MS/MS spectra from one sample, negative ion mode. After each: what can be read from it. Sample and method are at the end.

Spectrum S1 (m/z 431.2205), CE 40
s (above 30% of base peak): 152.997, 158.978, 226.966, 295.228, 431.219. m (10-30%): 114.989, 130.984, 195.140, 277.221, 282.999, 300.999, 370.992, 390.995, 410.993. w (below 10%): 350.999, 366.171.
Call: Tentative composition C21H36O7P-. This ion alone may not settle the call. The spectrum may be mixed. Observed at 443 s.

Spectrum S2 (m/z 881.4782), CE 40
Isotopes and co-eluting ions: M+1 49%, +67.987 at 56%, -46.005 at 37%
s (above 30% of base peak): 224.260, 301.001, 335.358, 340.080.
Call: Tentative composition C44H73F3O12P-. This ion alone may not settle the call. Observed at 446 s.

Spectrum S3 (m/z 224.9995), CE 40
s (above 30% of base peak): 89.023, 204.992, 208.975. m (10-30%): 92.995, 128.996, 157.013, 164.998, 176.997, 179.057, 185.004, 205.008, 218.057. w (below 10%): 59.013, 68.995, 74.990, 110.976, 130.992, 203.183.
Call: Losses from the precursor: HF to 204.992. The spectrum may be mixed. Observed at 446 s.

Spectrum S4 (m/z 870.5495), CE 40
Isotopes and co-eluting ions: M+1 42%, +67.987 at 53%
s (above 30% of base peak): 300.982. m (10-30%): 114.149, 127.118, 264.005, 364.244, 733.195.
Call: Tentative composition C46H81NO12P-. A better scan would help confirm this. Observed at 447 s.

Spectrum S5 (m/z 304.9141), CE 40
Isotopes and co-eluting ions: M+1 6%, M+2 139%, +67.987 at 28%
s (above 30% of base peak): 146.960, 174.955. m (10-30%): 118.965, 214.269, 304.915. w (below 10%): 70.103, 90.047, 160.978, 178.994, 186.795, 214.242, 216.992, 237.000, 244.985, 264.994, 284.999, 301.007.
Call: Likely inorganic or metal-containing ion. Observed at 442 s.

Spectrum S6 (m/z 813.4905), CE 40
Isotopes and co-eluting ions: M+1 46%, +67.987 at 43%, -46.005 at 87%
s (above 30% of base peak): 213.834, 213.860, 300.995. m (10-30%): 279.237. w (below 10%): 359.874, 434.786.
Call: Tentative composition C43H74O12P-. This ion alone may not settle the call. Some main peaks are unassigned, so the spectrum may be mixed. Observed at 442 s.

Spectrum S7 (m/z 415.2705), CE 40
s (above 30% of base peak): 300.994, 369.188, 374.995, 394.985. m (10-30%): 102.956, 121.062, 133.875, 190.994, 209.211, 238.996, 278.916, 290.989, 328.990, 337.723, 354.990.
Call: Tentative composition C22H39O7-. A better scan would help confirm this. Some main peaks are unassigned, so the spectrum may be mixed. The spectrum may be mixed. Observed at 444 s.

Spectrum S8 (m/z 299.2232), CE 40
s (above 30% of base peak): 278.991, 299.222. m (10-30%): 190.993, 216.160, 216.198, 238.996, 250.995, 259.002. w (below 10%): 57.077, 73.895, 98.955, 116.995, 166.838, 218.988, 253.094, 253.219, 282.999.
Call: Ion formula C17H31O4-; adduct and structure open. A better scan would help confirm this. The spectrum may be mixed. Observed at 444 s.

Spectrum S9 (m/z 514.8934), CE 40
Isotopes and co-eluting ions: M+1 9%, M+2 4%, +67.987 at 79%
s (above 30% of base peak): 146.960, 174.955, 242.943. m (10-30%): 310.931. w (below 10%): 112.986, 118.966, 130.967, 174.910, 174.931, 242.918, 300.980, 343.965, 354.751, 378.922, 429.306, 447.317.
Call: Likely inorganic or metal-containing ion. A better scan would help confirm this. Observed at 443 s.

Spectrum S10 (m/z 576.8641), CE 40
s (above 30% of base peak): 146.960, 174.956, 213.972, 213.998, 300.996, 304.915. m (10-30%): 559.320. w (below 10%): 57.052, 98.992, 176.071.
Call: Likely inorganic or metal-containing ion. A better scan would help confirm this. The spectrum may be mixed. Observed at 444 s.

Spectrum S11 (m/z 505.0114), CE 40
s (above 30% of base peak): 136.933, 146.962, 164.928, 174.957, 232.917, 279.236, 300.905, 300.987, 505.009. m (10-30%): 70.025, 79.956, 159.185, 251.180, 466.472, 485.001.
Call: Likely inorganic or metal-containing ion. A better scan would help confirm this. The spectrum may be mixed. Observed at 447 s.

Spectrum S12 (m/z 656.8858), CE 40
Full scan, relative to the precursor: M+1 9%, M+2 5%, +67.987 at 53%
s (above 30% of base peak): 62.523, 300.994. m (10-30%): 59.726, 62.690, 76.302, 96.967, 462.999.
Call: Likely inorganic or metal-containing ion. A better scan would help confirm this. Observed at 441 s.

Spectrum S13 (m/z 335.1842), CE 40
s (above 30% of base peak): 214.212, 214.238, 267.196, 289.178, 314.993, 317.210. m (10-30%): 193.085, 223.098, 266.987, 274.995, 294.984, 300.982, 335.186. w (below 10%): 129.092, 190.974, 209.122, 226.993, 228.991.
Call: Tentative composition C17H28NaO5-. This ion alone may not settle the call. The spectrum may be mixed. Observed at 443 s.

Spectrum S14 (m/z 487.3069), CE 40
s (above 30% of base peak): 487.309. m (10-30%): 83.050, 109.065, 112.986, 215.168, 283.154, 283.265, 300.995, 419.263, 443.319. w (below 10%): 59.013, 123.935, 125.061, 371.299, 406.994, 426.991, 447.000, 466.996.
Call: Unassigned. The spectrum may be mixed. Observed at 442 s.

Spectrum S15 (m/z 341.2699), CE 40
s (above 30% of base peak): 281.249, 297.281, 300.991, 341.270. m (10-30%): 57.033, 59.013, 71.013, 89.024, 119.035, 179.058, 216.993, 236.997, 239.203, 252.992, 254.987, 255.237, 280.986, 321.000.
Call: Unassigned. The spectrum may be mixed. Observed at 443 s.

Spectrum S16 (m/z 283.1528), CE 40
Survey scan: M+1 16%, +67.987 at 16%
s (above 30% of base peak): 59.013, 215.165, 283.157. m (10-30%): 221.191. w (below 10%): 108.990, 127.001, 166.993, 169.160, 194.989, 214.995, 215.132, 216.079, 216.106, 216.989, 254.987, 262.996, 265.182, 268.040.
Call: Tentative composition C13H24NaO5-. This ion alone may not settle the call. Observed at 442 s.

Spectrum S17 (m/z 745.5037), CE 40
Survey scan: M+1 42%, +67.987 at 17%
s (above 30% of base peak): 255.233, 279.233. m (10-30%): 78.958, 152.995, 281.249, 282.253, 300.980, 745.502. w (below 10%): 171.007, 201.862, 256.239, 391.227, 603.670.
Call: Ion formula C40H74O10P-; adduct and structure open. A better scan would help confirm this. Observed at 445 s.

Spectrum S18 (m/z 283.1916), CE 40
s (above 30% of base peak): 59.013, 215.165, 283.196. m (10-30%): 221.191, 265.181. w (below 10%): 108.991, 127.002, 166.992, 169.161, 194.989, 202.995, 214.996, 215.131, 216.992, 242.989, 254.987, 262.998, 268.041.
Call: Tentative composition C16H27O4-. This spectrum alone may not be enough to confirm it. The spectrum may be mixed. Observed at 441 s.

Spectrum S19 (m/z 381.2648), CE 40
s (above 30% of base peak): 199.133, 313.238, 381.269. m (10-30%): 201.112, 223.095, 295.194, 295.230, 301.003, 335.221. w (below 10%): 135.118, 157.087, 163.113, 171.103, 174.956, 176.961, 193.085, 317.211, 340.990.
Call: Losses from the precursor: C2H6O to 335.221. The spectrum may be mixed. Observed at 445 s.

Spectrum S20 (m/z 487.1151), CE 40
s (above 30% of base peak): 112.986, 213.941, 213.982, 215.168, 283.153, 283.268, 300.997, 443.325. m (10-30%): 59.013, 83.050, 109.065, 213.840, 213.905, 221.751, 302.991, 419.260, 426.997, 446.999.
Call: Not annotated. The spectrum may be mixed. Observed at 443 s.

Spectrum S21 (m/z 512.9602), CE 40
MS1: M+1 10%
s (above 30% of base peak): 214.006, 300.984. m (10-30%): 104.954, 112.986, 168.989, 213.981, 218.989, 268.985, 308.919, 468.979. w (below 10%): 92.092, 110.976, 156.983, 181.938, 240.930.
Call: Likely inorganic or metal-containing ion. Observed at 446 s.

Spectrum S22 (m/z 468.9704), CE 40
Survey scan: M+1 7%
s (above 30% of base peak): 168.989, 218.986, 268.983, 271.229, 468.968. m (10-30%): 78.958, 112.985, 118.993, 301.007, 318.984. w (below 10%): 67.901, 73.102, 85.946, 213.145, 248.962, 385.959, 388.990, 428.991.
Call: Likely inorganic or metal-containing ion. Observed at 446 s.

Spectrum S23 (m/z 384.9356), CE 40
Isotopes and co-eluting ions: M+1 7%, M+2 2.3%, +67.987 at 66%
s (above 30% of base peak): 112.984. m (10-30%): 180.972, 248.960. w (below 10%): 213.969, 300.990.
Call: Likely salt cluster ion: C6O6F9Na2-. Observed at 442 s.

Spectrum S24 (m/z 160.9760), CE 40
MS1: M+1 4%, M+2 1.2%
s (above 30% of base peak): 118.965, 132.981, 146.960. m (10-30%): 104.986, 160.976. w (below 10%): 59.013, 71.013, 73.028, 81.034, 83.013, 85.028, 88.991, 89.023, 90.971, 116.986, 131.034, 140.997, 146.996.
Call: Losses from the precursor: CO to 132.981, C2H2O to 118.965. Observed at 447 s.

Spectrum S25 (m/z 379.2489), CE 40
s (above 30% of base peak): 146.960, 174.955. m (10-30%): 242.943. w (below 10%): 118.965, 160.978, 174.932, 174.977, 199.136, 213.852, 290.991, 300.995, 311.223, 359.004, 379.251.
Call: Tentative composition C22H35O5-. Some main peaks are unassigned, so the spectrum may be mixed. The spectrum may be mixed. Observed at 447 s.

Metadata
Organism or sample type: Triticum aestivum
Mass spectrometer: Thermo Q Exactive HF-X Orbitrap
Material: grain
Method: negative polarity, C18
Strain: Zhoumai 22
Extract: 80% methanol
Sample metadata: chromatography: Reversed phase; Thermo Hypersil GOLD C18 (100 x 2.1mm, 1.9um); cultivar: ZM22
Dataset: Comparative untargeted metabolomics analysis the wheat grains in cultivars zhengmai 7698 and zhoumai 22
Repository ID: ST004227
